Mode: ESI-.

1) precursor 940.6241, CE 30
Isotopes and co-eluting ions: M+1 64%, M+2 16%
• 141.017 → 100 <C4H6NaO4->
• 144.688 → 4
• 162.628 → 5
• 179.495 → 4
• 281.249 → 7 <C18H33O2->
• 347.497 → 4
Call: Best ion formula, uncertain: C49H92NNaO12P-. Another ion of the same compound would help confirm this. (p = 0.66). Elutes at 14.9 min.

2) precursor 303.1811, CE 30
• 54.023 → 15
• 59.014 → 100 <C2H3O2->
• 61.059 → 19
• 73.029 → 25 <C3H5O2->
• 87.009 → 33 <C3H3O3->
• 131.856 → 13
Call: Best ion formula, uncertain: C15H27O6-. (p = 0.71) The spectrum may be mixed. Elutes at 14.9 min.

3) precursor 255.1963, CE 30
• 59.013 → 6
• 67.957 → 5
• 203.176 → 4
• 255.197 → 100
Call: Best ion formula, uncertain: C15H27O3-. The spectrum may be mixed. Elutes at 14.8 min.

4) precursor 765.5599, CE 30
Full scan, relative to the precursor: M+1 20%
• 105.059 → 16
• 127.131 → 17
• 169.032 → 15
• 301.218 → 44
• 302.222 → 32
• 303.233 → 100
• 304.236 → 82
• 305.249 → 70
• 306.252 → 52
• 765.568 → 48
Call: The ion is C44H79NO7P-. The selected precursor is its M+1 isotope peak. Elutes at 15.0 min.

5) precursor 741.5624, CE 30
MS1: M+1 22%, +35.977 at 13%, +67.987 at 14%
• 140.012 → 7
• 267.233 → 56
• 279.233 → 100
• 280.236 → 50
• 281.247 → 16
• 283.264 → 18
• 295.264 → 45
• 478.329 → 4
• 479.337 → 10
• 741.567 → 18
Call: Best ion formula, uncertain: C42H79NO7P-. Elutes at 14.9 min.

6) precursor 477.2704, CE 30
• 59.014 → 100 <C2H3O2->
• 85.066 → 16 <C5H9O->
• 92.096 → 21
• 97.066 → 31 <C6H9O->
• 99.045 → 30 <C5H7O2->
• 249.094 → 17
• 298.770 → 19
• 428.673 → 19
Call: Best ion formula, uncertain: C23H41O10-. Another ion of the same compound would help confirm this. (p = 0.66) The spectrum may be mixed. Elutes at 15.0 min.

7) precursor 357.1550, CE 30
• 52.729 → 23
• 54.851 → 24
• 56.252 → 25
• 59.014 → 100 <C2H3O2->
• 87.009 → 44 <C3H3O3->
• 91.613 → 23
• 137.425 → 26
• 143.072 → 31 <C7H11O3->
Call: The ion is C17H25O8-. (p = 0.96) The spectrum may be mixed. Elutes at 15.0 min.

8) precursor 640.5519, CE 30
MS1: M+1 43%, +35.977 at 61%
• 163.912 → 6
• 173.026 → 12
• 245.915 → 5
• 319.722 → 6
• 451.892 → 5
• 562.519 → 8 <C36H68NO3->
• 580.531 → 100 <C36H70NO4->
• 581.535 → 17
• 611.608 → 5
Call: A weak lead: Cer 36:1;O3, C36H71NO4, [M+CH3COO]-. A better scan would help confirm this. (p = 0.67). Elutes at 14.9 min.

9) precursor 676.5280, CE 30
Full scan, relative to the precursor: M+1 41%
• 213.186 → 8 <C13H25O2->
• 227.201 → 62 <C14H27O2->
• 227.228 → 5
• 228.205 → 11
• 229.208 → 6
• 241.217 → 100 <C15H29O2->
• 241.245 → 7
• 242.221 → 5
• 452.313 → 8
• 676.525 → 17 <C37H75NO7P- precursor>
Call: Likely formula C37H76NO7P ([M-H]-, ion C37H75NO7P-). (p = 0.82). Elutes at 14.9 min.

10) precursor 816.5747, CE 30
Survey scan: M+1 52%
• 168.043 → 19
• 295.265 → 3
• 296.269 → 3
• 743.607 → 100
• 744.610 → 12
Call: The ion is C44H83NO10P-. A better scan would help confirm this. Elutes at 15.0 min.

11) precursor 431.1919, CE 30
• 59.014 → 100 <C2H3O2->
• 87.008 → 35 <C3H3O3->
• 137.095 → 17
• 143.072 → 24 <C7H11O3->
Call: Best ion formula, uncertain: C20H31O10-. (p = 0.69) The spectrum may be mixed. Elutes at 15.0 min.

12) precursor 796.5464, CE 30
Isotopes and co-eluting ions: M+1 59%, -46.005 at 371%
• 151.038 → 21
• 154.953 → 22
• 265.218 → 94 <C17H29O2->
• 277.217 → 34 <C18H29O2->
• 279.232 → 100 <C18H31O2->
• 300.320 → 22
• 305.248 → 24 <C20H33O2->
• 311.296 → 20 <C20H39O2->
• 714.546 → 36 <C40H77NO7P->
Call: Best ion formula, uncertain: C44H79NO9P-. Another ion of the same compound would help confirm this. (p = 0.57). Elutes at 14.9 min.

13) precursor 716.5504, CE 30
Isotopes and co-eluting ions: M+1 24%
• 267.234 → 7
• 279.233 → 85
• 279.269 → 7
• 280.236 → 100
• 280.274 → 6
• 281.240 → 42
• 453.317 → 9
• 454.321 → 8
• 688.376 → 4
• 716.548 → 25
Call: The ion is C40H77NO7P-. Likely class: Glycerophospholipids. The selected precursor is its M+2 isotope peak. (p = 0.97). Elutes at 14.9 min.

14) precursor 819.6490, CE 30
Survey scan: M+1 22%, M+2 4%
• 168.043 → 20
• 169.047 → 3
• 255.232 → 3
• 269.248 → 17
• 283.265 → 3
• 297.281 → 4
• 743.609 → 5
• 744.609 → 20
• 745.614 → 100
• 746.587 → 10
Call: Best ion formula, uncertain: C45H90N2O8P-. The selected precursor is its M+2 isotope peak. Elutes at 15.0 min.

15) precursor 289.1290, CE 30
• 57.034 → 7 <C3H5O->
• 59.014 → 100 <C2H3O2->
• 60.017 → 11
• 61.014 → 5
• 102.079 → 7
• 107.893 → 6
• 113.061 → 7 <C6H9O2->
• 204.974 → 7
• 228.972 → 11
• 289.128 → 11 <C13H21O7- precursor>
Call: The ion is C13H21O7-. A better scan would help confirm this. (p = 0.93) The spectrum may be mixed. Elutes at 15.0 min.

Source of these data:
Source: Caenorhabditis elegans
Instrument: Thermo Orbitrap ID-X Tribrid
Study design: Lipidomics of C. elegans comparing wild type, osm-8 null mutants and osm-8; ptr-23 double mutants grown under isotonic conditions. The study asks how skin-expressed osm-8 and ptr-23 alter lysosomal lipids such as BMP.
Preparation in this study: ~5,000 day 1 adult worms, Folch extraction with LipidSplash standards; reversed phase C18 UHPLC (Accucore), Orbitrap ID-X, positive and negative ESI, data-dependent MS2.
Run details: material: whole worms (day 1 adults); genotype: wild type; time: day 1 adult; medium: NGM plates with OP50, 51 mM NaCl; method: negative mode lipidomics, C18
Data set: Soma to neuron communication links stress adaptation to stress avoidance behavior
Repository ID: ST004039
